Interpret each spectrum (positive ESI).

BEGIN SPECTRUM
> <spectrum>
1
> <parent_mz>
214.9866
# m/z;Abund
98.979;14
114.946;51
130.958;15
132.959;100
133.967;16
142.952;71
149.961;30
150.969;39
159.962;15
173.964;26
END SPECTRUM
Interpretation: Reads as inorganic or metal-containing ion. A better scan would help confirm this. Confidence 0.78. RT = 0.1 min

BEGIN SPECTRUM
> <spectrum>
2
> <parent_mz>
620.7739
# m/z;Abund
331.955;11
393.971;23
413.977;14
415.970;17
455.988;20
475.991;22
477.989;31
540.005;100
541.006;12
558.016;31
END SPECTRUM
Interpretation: Reads as inorganic or metal-containing ion. Confidence 0.80. RT = 0.4 min

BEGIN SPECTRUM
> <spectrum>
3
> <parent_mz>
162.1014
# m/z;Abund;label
48.035;7;
92.048;8;C6H6N+ (C3H6N2 lost)
106.066;7;C7H8N+ (C2H4N2 lost)
133.077;100;C8H9N2+ (CH3N lost)
134.078;8;
145.078;22;
146.066;8;
146.084;9;
148.115;14;
162.105;8;
END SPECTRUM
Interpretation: Likely formula C9H11N3 ([M+H]+, ion C9H12N3+). A better scan would help confirm this. Confidence 0.88. RT = 0.5 min

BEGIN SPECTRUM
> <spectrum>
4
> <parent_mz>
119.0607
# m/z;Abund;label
56.003;1;
65.033;1;
88.893;1;
91.037;1;
92.048;12;C6H6N+ (HCN lost)
93.055;2;
102.034;3;C7H4N+ (NH3 lost)
110.047;1;
117.056;1;
119.061;100;
END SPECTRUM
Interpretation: Likely formula C7H6N2 ([M+H]+, ion C7H7N2+). A better scan would help confirm this. Confidence 0.92. RT = 0.6 min

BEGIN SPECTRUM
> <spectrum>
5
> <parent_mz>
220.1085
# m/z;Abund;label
133.080;19;
134.066;17;
146.071;31;C8H8N3+ (C3H6O2 lost)
147.080;100;C10H11O+ (CH3N3O lost)
148.088;25;
160.086;63;C9H10N3+ (C2H4O2 lost)
161.097;31;
173.103;15;
202.094;15;
220.108;38;C11H14N3O2+ precursor
END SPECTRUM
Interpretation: Tentative composition C11H14N3O2+. Confidence 0.59. RT = 0.7 min

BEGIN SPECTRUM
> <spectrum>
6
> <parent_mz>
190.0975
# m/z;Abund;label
121.945;5;
131.061;11;C8H7N2+ (C2H5NO lost)
132.067;8;
132.958;5;
133.074;52;C8H9N2+ (C2H3NO lost)
134.076;5;
145.076;100;C9H9N2+ (CH3NO lost)
146.077;8;
162.101;8;C9H12N3+ (CO lost)
173.076;11;
END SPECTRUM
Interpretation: Likely formula C10H11N3O ([M+H]+, ion C10H12N3O+). A better scan would help confirm this. Confidence 0.86. RT = 0.7 min

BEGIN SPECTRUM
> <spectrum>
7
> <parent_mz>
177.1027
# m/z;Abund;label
119.061;6;C7H7N2+ (C3H6O lost)
131.060;31;C8H7N2+ (C2H6O lost)
132.068;19;
143.059;4;
145.076;6;C9H9N2+ (CH4O lost)
157.076;5;
158.083;3;
159.092;100;C10H11N2+ (H2O lost)
160.095;10;
177.104;18;C10H13N2O+ precursor
END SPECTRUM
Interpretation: Likely formula C10H12N2O ([M+H]+, ion C10H13N2O+). A better scan would help confirm this. Confidence 0.75. RT = 0.9 min.
Possible structures for C10H12N2O [M+H]+ (probability): 3-(1H-benzimidazol-2-yl)propan-1-ol, OCCCc1nc2ccccc2[nH]1 0.32 | none of these 0.68

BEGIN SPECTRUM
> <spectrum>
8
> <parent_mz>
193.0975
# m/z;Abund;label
104.049;17;C7H6N+ (C3H7NO2 lost)
107.084;1;
131.061;100;C8H7N2+ (C2H6O2 lost)
132.064;12;
END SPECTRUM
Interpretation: Tentative composition C10H13N2O2+. A better scan would help confirm this. Confidence 0.59. RT = 0.9 min

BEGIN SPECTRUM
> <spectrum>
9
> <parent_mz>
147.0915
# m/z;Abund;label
92.050;11;C6H6N+ (C3H5N lost)
104.050;12;C7H6N+ (C2H5N lost)
105.059;11;
119.062;20;C7H7N2+ (C2H4 lost)
120.070;12;
123.867;13;
131.061;100;C8H7N2+ (CH4 lost)
132.068;88;
145.070;11;
147.093;49;C9H11N2+ precursor
END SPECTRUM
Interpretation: Tentatively 2-Ethylbenzimidazole, CCc1nc2ccccc2[nH]1 (C9H10N2, [M+H]+). Confidence 0.62. RT = 1.0 min.
Possible structures for C9H10N2 [M+H]+ (probability): 2-Ethylbenzimidazole, CCc1nc2ccccc2[nH]1 0.62 | none of these 0.38

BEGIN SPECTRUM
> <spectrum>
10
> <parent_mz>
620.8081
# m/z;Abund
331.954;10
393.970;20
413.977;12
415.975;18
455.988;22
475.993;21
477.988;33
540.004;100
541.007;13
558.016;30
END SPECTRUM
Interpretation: Reads as inorganic or metal-containing ion. Confidence 0.80. RT = 1.1 min

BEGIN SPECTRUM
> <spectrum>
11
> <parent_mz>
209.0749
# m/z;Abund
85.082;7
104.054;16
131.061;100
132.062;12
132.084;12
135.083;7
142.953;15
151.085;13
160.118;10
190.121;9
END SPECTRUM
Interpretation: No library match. Formula candidates: C10H13N2OS+, score 0.11. RT = 1.2 min

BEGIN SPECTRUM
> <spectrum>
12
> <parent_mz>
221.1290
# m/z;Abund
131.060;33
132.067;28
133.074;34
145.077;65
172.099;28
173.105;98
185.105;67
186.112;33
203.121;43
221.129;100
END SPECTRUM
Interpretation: Tentative composition C12H17N2O2+. RT = 1.2 min

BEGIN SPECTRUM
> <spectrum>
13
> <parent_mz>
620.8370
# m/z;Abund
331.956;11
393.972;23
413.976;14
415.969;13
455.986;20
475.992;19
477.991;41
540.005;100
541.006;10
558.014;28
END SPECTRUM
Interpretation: Reads as inorganic or metal-containing ion. Confidence 0.80. RT = 1.2 min

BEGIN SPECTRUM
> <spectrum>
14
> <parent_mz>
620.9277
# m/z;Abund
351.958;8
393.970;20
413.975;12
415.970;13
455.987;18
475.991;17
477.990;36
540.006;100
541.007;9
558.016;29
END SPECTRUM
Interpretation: Reads as inorganic or metal-containing ion. Confidence 0.80. RT = 1.3 min

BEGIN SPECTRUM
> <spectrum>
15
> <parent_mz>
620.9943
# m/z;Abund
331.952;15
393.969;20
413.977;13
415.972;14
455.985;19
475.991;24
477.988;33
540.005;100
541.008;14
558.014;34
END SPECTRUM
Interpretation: Reads as inorganic or metal-containing ion. Confidence 0.80. RT = 1.4 min

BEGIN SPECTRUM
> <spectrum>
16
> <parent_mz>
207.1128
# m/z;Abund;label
61.932;4;
104.051;23;C7H6N+ (C4H9NO2 lost)
105.053;3;
106.924;4;
108.953;4;
129.958;5;
131.030;5;
131.060;100;C8H7N2+ (C3H8O2 lost)
132.063;13;
135.111;4;
END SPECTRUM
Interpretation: Likely formula C11H14N2O2 ([M+H]+, ion C11H15N2O2+). A better scan would help confirm this. Confidence 0.74. RT = 1.6 min

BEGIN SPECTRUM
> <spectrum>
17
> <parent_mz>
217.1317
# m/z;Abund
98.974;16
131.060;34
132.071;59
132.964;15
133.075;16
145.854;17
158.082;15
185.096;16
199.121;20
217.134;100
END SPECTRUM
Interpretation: Tentative composition C13H17N2O+. RT = 1.9 min

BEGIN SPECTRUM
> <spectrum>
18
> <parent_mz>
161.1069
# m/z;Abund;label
50.996;9;
93.043;10;C5H5N2+ (C5H8 lost)
98.976;11;
131.057;28;
132.067;100;
133.073;11;
143.060;14;
145.082;8;
159.000;13;
161.109;57;
END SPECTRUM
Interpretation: Likely 2-propyl-1H-benzimidazole, CCCc1nc2ccccc2[nH]1 (C10H12N2, [M+H]+). A better scan would help confirm this. Confidence 0.76. RT = 2.0 min.
Possible structures for C10H12N2 [M+H]+ (probability): 2-propyl-1H-benzimidazole, CCCc1nc2ccccc2[nH]1 0.76 | none of these 0.24

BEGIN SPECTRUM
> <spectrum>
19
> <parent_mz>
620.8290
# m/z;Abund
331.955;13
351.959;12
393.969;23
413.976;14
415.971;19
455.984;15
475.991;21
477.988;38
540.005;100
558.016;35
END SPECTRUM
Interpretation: Reads as inorganic or metal-containing ion. Confidence 0.80. RT = 2.0 min

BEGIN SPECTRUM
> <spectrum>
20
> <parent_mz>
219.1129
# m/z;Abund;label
131.060;42;C8H7N2+ (C4H8O2 lost)
132.068;44;
133.071;9;
145.078;9;
158.089;17;
159.097;8;
173.108;100;C11H13N2+ (CH2O2 lost)
174.110;39;
201.104;76;C12H13N2O+ (H2O lost)
219.113;14;C12H15N2O2+ precursor
END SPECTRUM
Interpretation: Tentatively 5-(1H-benzimidazol-2-yl)pentanoic acid, O=C(O)CCCCc1nc2ccccc2[nH]1 (C12H14N2O2, [M+H]+). Likely class: Benzimidazoles. Confidence 0.52. RT = 2.1 min.
Possible structures for C12H14N2O2 [M+H]+ (probability): 5-(1H-benzimidazol-2-yl)pentanoic acid, O=C(O)CCCCc1nc2ccccc2[nH]1 0.52 | 5-pyrazolo[1,5-a]pyridin-2-ylpentanoic acid, O=C(O)CCCCc1cc2ccccn2n1 0.03 | none of these 0.45

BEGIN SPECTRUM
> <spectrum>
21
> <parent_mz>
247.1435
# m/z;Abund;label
131.058;37;
132.069;24;
145.078;29;C9H9N2+ (C5H10O2 lost)
172.129;11;
183.097;14;
199.124;20;C13H15N2+ (CH4O2 lost)
211.126;16;
229.134;100;C14H17N2O+ (H2O lost)
230.138;36;
247.145;33;C14H19N2O2+ precursor
END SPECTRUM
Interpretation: Tentative composition C14H19N2O2+. Confidence 0.83. RT = 2.2 min

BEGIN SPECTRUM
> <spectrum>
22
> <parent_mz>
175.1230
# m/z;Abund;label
60.070;10;
118.972;10;
119.060;46;C7H7N2+ (C4H8 lost)
120.065;15;
145.079;23;
155.058;10;
159.092;93;C10H11N2+ (CH4 lost)
160.101;88;
161.102;17;
175.125;100;C11H15N2+ precursor
END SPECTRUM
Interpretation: Likely formula C11H14N2 ([M+H]+, ion C11H15N2+). A better scan would help confirm this. Confidence 0.85. RT = 2.4 min.
Possible structures for C11H14N2 [M+H]+ (probability): 2-tert-butyl-1H-benzimidazole, CC(C)(C)c1nc2ccccc2[nH]1 0.30 | 2-tert-butyl-1H-pyrrolo[2,3-b]pyridine, CC(C)(C)c1cc2cccnc2[nH]1 0.04 | none of these 0.66

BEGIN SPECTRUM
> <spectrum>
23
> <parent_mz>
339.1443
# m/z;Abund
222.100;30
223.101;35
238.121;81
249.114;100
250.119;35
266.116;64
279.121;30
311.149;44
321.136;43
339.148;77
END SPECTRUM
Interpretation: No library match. Formula candidates: C18H19N4O3+, score 0.54. The first would be C18H18N4O3 as [M+H]+. Assuming C18H19N4O3+: peaks explained: 321.136 C18H17N4O2+, 311.149 C17H19N4O2+, 266.116 C17H16NO2+, 249.114 C15H13N4+. Losses from the precursor: H2O to 321.136, CO to 311.149. RT = 2.5 min

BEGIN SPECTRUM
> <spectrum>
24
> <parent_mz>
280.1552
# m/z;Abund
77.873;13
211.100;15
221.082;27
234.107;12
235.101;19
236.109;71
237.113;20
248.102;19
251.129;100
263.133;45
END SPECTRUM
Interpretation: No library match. Formula candidates: C15H23ClN3+, score 0.18; C12H26NO4S+, score 0.10. Losses from the precursor: C2H7N to 235.101, C3H9N to 221.082. RT = 2.6 min

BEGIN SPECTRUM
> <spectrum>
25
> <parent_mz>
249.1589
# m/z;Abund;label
131.060;31;C8H7N2+ (C6H14O2 lost)
131.084;15;C10H11+ (C4H10N2O2 lost)
132.067;21;
133.075;12;C8H9N2+ (C6H12O2 lost)
145.078;48;C9H9N2+ (C5H12O2 lost)
169.078;13;
171.094;17;C11H11N2+ (C3H10O2 lost)
183.087;23;
213.138;100;C14H17N2+ (2 H2O lost)
231.150;43;C14H19N2O+ (H2O lost)
END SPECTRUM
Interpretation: Tentative composition C14H21N2O2+. Another ion of the same compound would help confirm this. Confidence 0.77. RT = 2.6 min

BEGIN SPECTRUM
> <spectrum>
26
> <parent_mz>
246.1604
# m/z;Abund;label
55.963;10;
132.067;26;
145.078;11;
157.076;12;C10H9N2+ (C4H11NO lost)
158.087;20;
199.120;12;
201.142;38;
212.089;14;
229.135;100;C14H17N2O+ (NH3 lost)
230.138;26;
END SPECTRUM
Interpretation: Tentative composition C14H20N3O+. Another ion of the same compound would help confirm this. Confidence 0.53. RT = 2.7 min

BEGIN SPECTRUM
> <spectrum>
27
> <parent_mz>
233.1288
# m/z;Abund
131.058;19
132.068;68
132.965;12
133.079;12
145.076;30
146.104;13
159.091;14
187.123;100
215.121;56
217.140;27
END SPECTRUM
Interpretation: Tentative composition C13H17N2O2+. A better scan would help confirm this. RT = 2.8 min

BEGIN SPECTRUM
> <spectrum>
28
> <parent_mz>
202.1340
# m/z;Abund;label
98.978;10;
118.970;10;
132.954;10;
134.065;9;
146.071;29;C8H8N3+ (C4H8 lost)
147.080;98;
159.075;11;
160.085;33;C9H10N3+ (C3H6 lost)
161.091;10;
202.134;100;
END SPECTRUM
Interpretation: Tentative composition C12H16N3+. Confidence 0.57. RT = 2.8 min

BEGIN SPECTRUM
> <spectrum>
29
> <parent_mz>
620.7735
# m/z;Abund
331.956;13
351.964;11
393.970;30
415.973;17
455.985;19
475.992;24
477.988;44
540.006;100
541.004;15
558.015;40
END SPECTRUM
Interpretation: Reads as inorganic or metal-containing ion. Confidence 0.80. RT = 2.8 min

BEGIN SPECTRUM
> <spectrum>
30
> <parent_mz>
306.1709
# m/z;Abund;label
211.100;17;C12H11N4+ (C6H9N lost)
235.097;19;C14H11N4+ (C4H9N lost)
236.107;24;
248.106;11;
249.116;12;C15H13N4+ (C3H7N lost)
261.120;10;
263.133;25;
272.119;9;
289.147;100;C18H17N4+ (NH3 lost)
290.146;26;
END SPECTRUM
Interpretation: Likely formula C18H19N5 ([M+H]+, ion C18H20N5+). Confidence 0.89. RT = 2.8 min

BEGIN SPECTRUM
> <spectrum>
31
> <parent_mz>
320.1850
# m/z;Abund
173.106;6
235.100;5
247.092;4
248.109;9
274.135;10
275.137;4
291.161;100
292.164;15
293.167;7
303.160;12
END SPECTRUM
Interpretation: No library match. Formula candidates: C18H27ClN3+, score 0.32; C15H30NO4S+, score 0.11. Losses from the precursor: NH3 to 303.160. RT = 2.9 min

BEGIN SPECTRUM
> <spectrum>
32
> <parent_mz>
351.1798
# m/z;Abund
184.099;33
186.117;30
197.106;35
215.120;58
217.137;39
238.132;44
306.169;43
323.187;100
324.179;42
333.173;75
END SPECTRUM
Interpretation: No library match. No formula scored well. Losses from the precursor: H2O to 333.173, CO to 323.187. RT = 3.0 min

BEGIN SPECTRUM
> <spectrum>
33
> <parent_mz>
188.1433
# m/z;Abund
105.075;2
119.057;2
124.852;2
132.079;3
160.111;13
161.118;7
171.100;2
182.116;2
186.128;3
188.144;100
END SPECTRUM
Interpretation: Likely formula C13H17N ([M+H]+, ion C13H18N+). RT = 3.0 min

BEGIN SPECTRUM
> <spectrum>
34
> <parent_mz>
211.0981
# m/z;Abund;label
140.050;6;C10H6N+ (C2H5N3 lost)
167.062;10;C11H7N2+ (CH4N2 lost)
168.067;4;
170.074;3;
182.071;3;C11H8N3+ (CH3N lost)
183.081;4;
184.088;24;C11H10N3+ (HCN lost)
194.074;17;
195.079;10;
211.099;100;C12H11N4+ precursor
END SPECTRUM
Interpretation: Tentatively 2,3-Phenazinediamine, Nc1cc2nc3ccccc3nc2cc1N or a related isomer (C12H10N4, [M+H]+). Confidence 0.57. RT = 3.1 min.
Possible structures for C12H10N4 [M+H]+ (probability): 2,3-Phenazinediamine, Nc1cc2nc3ccccc3nc2cc1N 0.47 | phenazine-2,8-diamine, Nc1ccc2nc3ccc(N)cc3nc2c1 0.05 | phenazine-2,7-diamine, Nc1ccc2nc3cc(N)ccc3nc2c1 0.05 | phenazine-1,3-diamine, Nc1cc(N)c2nc3ccccc3nc2c1 0.03 | none of these 0.40

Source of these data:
Instrument: impact
Preparation in this study: Sea surface water extracted on C18 or carbon solid phase; aerosol collected as sea spray; injections of 5-20 uL; reversed-phase LC on Bruker maXis Impact QTOF.
Extract: carbon solid-phase filter
Material: sea surface water
Method: injection 20 uL
Dataset: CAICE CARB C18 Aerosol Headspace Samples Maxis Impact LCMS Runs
Tags: CAICE
